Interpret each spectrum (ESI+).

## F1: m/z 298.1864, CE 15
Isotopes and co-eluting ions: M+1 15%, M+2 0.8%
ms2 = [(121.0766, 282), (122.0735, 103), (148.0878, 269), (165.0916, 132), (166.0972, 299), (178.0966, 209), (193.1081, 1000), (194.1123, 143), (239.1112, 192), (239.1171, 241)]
Tentative composition C13H24N5O3+. RT 920 s.
Annotated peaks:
- 121.0766 C7H9N2+
- 122.0735 C8H10O+•
- 148.0878 C8H10N3+
- 165.0916 C10H13O2+
- 166.0972 C8H12N3O+
- 193.1081 C9H13N4O+
Structure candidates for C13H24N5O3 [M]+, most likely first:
- Diphthamide, C[N+](C)(C)C(CCc1nc(CC(N)C(=O)O)c[nH]1)C(N)=O, p=0.29
- not listed, p=0.71

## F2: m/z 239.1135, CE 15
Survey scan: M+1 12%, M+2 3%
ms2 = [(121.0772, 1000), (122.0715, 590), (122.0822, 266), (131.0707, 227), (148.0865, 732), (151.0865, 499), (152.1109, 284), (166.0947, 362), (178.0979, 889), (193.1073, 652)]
Tentative composition C10H15N4O3+. RT 923 s.

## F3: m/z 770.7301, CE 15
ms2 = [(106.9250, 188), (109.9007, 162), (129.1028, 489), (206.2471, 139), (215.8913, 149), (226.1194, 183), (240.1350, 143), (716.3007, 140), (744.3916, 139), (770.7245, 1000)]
Likely multiply charged ion. This ion alone may not settle the call. The spectrum may be mixed. RT 889 s.

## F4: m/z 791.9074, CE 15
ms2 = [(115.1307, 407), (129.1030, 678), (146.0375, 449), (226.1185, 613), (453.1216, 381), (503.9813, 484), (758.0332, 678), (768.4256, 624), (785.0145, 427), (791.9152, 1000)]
Likely multiply charged ion. This ion alone may not settle the call. The spectrum may be mixed. RT 875 s.

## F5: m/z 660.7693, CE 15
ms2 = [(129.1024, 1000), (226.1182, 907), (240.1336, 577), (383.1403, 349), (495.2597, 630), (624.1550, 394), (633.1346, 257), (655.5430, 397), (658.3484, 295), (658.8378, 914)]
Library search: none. Formula: undetermined. Fragments with one fitting formula: 129.1024 C6H13N2O+. The spectrum may be mixed. RT 889 s.

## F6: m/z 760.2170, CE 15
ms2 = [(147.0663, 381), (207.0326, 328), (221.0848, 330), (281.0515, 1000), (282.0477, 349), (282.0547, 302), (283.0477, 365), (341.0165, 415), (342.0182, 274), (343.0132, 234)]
Likely siloxane background ion. The spectrum may be mixed. RT 910 s.

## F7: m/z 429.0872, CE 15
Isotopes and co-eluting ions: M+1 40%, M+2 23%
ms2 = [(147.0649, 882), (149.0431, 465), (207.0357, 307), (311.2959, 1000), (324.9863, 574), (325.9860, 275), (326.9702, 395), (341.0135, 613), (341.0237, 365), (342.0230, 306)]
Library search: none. Formula: undetermined. RT 936 s.

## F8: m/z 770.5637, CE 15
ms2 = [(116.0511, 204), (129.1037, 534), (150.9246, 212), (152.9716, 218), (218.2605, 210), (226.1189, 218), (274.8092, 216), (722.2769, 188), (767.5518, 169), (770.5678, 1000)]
Likely multiply charged ion. This ion alone may not settle the call. The spectrum may be mixed. RT 892 s.

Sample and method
Mass spectrometer: Waters SYNAPT G2-S
